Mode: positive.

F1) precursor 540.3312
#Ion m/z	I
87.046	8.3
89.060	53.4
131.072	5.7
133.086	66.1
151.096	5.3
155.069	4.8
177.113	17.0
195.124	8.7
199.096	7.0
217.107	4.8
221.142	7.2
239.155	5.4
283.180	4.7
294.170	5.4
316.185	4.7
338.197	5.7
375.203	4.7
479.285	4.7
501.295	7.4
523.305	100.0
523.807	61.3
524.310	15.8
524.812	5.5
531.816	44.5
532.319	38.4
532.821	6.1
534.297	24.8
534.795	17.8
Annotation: Mass differences fit NH3 to 523.305. Low-mass fragments fit 133.086 C6H13O3+, 89.060 C4H9O2+. No formula scored well. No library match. Elutes at 202 s.

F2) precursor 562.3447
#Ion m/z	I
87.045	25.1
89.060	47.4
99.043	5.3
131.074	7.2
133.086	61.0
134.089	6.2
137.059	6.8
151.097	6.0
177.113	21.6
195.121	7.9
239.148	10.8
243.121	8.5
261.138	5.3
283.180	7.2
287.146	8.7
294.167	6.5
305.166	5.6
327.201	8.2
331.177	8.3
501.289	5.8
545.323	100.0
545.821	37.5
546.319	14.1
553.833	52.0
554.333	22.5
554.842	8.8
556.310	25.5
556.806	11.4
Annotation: Composition C24H52NO13+; not identified further. A better scan would help confirm this. Elutes at 202 s.

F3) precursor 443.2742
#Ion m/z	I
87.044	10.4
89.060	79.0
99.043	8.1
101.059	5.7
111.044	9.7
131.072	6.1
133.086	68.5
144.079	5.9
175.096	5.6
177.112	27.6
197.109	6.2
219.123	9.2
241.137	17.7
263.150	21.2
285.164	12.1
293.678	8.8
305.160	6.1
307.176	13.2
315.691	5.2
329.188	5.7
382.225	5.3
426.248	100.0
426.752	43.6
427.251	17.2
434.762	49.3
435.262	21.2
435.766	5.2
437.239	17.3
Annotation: Mass differences fit NH3 to 426.248. Low-mass fragments fit 89.060 C4H9O2+, 87.044 C4H7O2+. Candidate ion formulas, none certain: C22H39N2O7+ (53% of fragment height). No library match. Elutes at 203 s.

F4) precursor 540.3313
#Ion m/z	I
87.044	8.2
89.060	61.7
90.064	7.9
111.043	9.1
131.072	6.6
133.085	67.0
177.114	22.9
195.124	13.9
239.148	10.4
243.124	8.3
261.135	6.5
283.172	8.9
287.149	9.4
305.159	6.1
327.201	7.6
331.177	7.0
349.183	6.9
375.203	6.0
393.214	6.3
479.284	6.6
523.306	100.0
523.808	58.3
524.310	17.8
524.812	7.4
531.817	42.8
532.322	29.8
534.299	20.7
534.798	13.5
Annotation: Mass differences fit NH3 to 523.306. Tentative composition C32H46NO6+. This ion alone may not settle the call. Elutes at 203 s.

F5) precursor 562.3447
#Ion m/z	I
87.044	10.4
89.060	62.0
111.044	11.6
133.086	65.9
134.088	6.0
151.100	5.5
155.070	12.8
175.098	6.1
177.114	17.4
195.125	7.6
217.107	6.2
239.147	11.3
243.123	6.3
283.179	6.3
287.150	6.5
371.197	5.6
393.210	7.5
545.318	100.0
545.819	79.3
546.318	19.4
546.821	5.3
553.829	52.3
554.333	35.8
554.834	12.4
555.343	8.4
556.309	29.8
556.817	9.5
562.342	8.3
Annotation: Mass differences fit NH3 to 545.318. Composition C24H52NO13+; not identified further. A better scan would help confirm this. Elutes at 204 s.

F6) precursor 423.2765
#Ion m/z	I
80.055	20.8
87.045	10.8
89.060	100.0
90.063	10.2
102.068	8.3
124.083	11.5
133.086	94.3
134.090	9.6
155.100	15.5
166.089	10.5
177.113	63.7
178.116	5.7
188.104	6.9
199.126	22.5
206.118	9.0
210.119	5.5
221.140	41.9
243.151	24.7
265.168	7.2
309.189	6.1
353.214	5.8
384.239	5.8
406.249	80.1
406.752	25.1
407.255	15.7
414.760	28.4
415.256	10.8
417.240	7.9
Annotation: Tentative composition C24H39O6+. A better scan would help confirm this. Elutes at 204 s.

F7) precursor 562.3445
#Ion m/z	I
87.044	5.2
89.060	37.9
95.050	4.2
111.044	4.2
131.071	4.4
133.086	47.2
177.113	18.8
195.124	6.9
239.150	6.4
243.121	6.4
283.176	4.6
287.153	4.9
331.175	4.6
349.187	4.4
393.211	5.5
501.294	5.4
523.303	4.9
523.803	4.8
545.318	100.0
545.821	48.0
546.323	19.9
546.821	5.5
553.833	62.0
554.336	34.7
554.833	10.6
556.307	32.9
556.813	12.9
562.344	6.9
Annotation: Mass differences fit NH3 to 545.318. Composition C24H52NO13+; not identified further. A better scan would help confirm this. Elutes at 205 s.

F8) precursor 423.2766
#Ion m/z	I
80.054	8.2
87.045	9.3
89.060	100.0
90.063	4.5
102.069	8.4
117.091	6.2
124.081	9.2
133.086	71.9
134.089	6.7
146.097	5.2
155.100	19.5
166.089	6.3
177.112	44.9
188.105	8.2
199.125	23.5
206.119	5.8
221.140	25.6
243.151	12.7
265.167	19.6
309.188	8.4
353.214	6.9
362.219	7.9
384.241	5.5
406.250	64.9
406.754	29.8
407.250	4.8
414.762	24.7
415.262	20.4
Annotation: Tentative composition C24H39O6+. A better scan would help confirm this. Elutes at 205 s.
Ranked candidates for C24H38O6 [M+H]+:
  CC(CCC(=O)O)C1CCC2C3C(O)CC4CC(O)CCC4(C)C3C(=O)C(O)C12C, p=8%
  CC(CCC(=O)O)C1CCC2C3C(=O)C(O)C4CC(O)CCC4(C)C3CC(O)C12C, p=3%
  none of these, p=89%

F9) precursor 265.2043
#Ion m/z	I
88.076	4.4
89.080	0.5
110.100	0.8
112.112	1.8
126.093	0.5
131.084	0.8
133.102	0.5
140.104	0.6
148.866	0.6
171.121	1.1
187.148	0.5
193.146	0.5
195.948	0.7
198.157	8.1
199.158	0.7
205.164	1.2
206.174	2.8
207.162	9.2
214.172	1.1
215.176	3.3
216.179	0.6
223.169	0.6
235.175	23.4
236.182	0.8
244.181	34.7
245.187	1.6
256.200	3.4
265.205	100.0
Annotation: Low-mass fragments fit 88.076 C4H10NO+. No formula scored well. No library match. Elutes at 205 s.

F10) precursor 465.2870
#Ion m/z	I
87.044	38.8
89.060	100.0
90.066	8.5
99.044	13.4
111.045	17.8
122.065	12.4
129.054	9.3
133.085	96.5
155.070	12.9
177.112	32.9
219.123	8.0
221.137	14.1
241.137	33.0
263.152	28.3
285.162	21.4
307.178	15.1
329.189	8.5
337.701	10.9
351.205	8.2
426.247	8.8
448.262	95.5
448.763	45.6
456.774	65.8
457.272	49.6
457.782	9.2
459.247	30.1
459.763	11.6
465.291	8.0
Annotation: Tentative composition C26H41O7+. A better scan would help confirm this. Elutes at 206 s.

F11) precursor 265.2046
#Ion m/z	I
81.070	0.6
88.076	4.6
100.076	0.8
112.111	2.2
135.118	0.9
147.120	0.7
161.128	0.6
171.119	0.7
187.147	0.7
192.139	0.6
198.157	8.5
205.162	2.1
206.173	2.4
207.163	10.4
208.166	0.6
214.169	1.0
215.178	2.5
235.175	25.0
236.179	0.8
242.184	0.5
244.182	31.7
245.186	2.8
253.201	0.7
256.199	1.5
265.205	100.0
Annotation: Low-mass fragments fit 88.076 C4H10NO+. No formula scored well. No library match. Elutes at 206 s.

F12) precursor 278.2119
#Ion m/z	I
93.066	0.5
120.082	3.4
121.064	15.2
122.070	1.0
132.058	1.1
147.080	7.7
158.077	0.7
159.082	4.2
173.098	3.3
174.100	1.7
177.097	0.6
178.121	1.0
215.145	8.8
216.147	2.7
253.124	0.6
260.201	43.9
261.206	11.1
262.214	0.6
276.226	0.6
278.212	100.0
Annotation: Mass differences fit H2O to 260.201. C17H28NO2+; most likely C17H27NO2 as [M+H]+. No structure assigned. A better scan would help confirm this. Elutes at 207 s.
Ranked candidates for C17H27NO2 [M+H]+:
  Venlafaxine, COc1ccc(C(CN(C)C)C2(O)CCCCC2)cc1, p=21%
  COc1cccc(C2(O)CCCCC2CCN(C)C)c1, p=9%
  none of these, p=70%

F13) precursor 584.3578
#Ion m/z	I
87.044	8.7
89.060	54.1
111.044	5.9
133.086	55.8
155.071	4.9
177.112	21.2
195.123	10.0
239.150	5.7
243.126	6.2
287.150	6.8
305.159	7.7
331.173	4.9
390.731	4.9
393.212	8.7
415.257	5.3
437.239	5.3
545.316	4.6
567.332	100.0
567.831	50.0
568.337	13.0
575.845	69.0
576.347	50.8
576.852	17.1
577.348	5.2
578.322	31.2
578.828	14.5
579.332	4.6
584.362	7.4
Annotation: Mass differences fit NH3 to 567.332. Low-mass fragments fit 89.060 C4H9O2+, 87.044 C4H7O2+. No formula scored well. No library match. Elutes at 207 s.

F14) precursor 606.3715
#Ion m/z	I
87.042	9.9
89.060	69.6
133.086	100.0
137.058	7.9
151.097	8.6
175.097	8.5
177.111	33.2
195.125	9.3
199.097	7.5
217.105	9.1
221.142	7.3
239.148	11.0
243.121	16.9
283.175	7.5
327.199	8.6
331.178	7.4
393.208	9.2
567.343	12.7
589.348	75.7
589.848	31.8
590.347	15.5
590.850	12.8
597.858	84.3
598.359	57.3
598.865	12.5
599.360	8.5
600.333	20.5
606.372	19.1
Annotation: Tentative composition C26H56NO14+. A better scan would help confirm this. Elutes at 207 s.

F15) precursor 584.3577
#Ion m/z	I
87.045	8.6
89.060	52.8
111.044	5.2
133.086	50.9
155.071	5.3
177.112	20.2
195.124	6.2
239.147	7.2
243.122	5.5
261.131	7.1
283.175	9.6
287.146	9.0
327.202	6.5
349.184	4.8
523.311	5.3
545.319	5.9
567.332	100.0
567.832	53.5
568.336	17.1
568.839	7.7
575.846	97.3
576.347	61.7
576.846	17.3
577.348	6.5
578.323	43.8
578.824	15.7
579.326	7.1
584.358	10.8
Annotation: Mass differences fit NH3 to 567.332. Low-mass fragments fit 155.071 C8H11O3+, 133.086 C6H13O3+, 89.060 C4H9O2+, 87.045 C4H7O2+. No formula scored well. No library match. Elutes at 207 s.

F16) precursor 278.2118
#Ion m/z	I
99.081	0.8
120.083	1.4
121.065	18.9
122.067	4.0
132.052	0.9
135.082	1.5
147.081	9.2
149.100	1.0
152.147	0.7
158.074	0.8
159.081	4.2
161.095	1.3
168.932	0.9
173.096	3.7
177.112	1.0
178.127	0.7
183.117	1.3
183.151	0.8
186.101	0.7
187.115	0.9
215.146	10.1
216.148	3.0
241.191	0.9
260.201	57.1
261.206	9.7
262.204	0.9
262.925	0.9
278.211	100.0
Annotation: Mass differences fit H2O to 260.201. Tentative composition C17H28NO2+. A better scan would help confirm this. Elutes at 208 s.
Ranked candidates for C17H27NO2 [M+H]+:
  Venlafaxine, COc1ccc(C(CN(C)C)C2(O)CCCCC2)cc1, p=16%
  none of these, p=84%

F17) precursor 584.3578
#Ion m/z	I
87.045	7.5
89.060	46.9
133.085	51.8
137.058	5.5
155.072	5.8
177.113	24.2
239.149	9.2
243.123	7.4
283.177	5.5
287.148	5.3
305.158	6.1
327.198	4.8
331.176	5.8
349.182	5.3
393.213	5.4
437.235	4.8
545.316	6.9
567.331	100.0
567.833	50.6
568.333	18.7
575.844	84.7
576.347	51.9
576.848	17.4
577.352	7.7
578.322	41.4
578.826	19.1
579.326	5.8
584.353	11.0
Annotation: Mass differences fit NH3 to 567.331. Low-mass fragments fit 89.060 C4H9O2+, 87.045 C4H7O2+. No formula scored well. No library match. Elutes at 208 s.

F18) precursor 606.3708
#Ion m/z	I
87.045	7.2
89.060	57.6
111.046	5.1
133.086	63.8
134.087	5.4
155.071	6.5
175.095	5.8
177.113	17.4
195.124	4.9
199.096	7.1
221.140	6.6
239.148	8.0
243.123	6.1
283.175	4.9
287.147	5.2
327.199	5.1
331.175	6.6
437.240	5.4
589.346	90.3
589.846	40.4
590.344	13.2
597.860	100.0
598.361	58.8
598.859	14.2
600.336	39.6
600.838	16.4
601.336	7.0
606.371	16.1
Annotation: Mass differences fit NH3 to 589.346. Tentative composition C26H56NO14+. A better scan would help confirm this. Much of the strong signal is not assigned to this ion. Elutes at 209 s.

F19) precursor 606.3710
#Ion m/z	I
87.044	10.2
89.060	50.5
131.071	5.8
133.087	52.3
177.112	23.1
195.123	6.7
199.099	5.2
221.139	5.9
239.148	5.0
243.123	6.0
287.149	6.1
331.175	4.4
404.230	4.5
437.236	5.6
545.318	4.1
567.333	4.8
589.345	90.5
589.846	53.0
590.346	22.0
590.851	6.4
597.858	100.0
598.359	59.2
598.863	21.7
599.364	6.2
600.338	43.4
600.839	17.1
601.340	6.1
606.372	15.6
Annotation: Mass differences fit NH3 to 589.345. Tentative composition C26H56NO14+. A better scan would help confirm this. Much of the strong signal is not assigned to this ion. Elutes at 209 s.

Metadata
Organism: Homo sapiens
Instrument: maXis impact HD
Material: stool (fecal swab)
Extract: 90% ethanol-water
Method: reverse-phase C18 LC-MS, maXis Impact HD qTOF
Title: American Gut Phase 1 - Metabolomics
